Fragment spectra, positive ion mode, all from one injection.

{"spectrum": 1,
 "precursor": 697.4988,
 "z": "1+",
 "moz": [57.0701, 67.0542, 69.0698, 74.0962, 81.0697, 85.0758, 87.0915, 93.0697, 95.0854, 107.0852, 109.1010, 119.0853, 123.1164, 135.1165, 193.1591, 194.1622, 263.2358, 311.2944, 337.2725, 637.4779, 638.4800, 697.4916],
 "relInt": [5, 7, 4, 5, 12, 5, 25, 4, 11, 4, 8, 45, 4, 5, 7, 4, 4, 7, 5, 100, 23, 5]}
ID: Precursor loses C2H4O2 to 637.4779. Formula candidates: C38H69N2O9+ (90% of fragment height). Under C38H69N2O9+: main product ions: 637.4779 C36H65N2O7+, 119.0853 C9H11+, 87.0915 C4H11N2+, 81.0697 C6H9+. RT 622 s.

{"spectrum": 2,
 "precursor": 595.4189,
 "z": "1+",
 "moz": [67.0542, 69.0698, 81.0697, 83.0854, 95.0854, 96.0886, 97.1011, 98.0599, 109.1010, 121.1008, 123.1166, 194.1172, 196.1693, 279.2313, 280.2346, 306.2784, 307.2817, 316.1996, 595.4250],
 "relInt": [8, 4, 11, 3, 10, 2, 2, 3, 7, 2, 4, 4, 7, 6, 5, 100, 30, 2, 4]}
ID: Fragments with one fitting formula: 109.1010 C8H13+, 95.0854 C7H11+, 81.0697 C6H9+, 67.0542 C5H7+. RT 537 s.

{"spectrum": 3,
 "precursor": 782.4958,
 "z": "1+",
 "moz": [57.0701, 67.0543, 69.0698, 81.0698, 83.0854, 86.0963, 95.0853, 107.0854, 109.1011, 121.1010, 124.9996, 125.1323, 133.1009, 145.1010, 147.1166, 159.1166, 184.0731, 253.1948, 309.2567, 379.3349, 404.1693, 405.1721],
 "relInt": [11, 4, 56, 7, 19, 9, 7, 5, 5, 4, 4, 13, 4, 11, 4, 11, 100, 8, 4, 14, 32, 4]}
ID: Fragments with one fitting formula: 159.1166 C12H15+, 145.1010 C11H13+, 125.1323 C9H17+, 83.0854 C6H11+, 69.0698 C5H9+. RT 631 s.

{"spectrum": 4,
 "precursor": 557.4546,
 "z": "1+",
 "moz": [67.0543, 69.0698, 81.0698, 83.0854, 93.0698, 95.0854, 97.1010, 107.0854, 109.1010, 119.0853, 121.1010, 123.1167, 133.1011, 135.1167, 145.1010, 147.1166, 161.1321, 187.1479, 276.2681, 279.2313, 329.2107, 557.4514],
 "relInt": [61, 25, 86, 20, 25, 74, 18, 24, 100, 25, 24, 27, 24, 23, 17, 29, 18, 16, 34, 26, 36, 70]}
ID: Formula candidates: C36H61O4+ (95% of fragment height). Under C36H61O4+: assigned ions: 329.2107 C21H29O3+, 147.1166 C11H15+, 109.1010 C8H13+, 95.0854 C7H11+, 81.0698 C6H9+, 67.0543 C5H7+. RT 604 s.

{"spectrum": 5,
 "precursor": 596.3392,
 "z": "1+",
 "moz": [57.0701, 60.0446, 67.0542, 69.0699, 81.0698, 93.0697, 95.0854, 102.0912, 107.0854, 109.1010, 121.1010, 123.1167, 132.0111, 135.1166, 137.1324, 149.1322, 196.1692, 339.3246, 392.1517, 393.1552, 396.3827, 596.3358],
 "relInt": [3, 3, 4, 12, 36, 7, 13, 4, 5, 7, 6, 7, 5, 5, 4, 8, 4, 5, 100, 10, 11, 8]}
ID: Fragments with one fitting formula: 149.1322 C11H17+, 123.1167 C9H15+, 95.0854 C7H11+, 81.0698 C6H9+, 69.0699 C5H9+. Formula candidates: C35H50NO5S+ (95% of fragment height). RT 525 s.

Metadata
Organism: Alternaria
MS platform: Q Exactive
Study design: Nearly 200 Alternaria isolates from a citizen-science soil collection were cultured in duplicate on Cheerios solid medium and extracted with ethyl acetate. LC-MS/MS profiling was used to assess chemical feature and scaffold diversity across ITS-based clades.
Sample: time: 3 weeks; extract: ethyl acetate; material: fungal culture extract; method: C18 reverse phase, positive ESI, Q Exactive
Dataset: Chemical and Genetic Fungal Diversity
